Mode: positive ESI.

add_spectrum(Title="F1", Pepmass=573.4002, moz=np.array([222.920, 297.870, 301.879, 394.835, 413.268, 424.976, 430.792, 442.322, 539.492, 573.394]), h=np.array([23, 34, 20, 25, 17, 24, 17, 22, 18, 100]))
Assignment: The ion is C29H58NaO9+. Another ion of the same compound would help confirm this. Some main peaks are unassigned, so the spectrum may be mixed. tR 438 s.

add_spectrum(Title="F2", Pepmass=133.9738, moz=np.array([102.958, 110.939, 115.964, 117.954, 133.974]), h=np.array([33, 7, 100, 12, 67]), annotation=["", "", "C3H2NS2+ (H2O lost)", "", "C3H4NOS2+ (precursor)"])
Assignment: C3H4NOS2+; most likely C3H3NOS2 as [M+H]+. No structure assigned. This scan alone may not settle the call. Estimated probability 0.71. tR 482 s.

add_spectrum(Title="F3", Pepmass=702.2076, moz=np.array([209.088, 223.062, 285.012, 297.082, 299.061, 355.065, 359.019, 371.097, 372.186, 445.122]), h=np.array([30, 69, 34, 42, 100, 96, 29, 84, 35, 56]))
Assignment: Reads as siloxane background ion. This scan alone may not settle the call. Estimated probability 0.87. tR 516 s.

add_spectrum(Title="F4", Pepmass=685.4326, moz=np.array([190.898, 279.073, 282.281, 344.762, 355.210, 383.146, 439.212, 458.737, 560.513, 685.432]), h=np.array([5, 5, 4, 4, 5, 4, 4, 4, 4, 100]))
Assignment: The ion is C42H63NaO4P+. Another ion of the same compound would help confirm this. tR 537 s.

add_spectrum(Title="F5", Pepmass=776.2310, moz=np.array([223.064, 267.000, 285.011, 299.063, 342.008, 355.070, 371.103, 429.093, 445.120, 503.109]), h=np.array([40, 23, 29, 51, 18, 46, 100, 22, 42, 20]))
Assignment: Reads as siloxane background ion. This scan alone may not settle the call. Estimated probability 0.87. tR 538 s.

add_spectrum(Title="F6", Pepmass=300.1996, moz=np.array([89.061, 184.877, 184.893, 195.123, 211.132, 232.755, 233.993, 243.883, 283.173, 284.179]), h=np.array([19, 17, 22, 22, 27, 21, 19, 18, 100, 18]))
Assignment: Best ion formula, uncertain: C19H26NO2+. This scan alone may not settle the call. Some main peaks are unassigned, so the spectrum may be mixed. tR 590 s.

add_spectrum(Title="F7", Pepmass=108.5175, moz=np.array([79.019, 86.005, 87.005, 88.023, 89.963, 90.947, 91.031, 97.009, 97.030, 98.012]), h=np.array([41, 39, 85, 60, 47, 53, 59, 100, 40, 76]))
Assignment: No confident match or formula. tR 598 s.

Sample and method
Mass spectrometer: maXis
Study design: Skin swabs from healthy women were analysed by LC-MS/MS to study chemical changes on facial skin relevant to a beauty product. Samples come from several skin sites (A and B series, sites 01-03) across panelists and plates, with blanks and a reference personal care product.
Run type: pooled QC
Method: C18 reverse phase, ESI positive, maXis
Title: Shiseido skin samples
Tags: skin, beauty products
MassIVE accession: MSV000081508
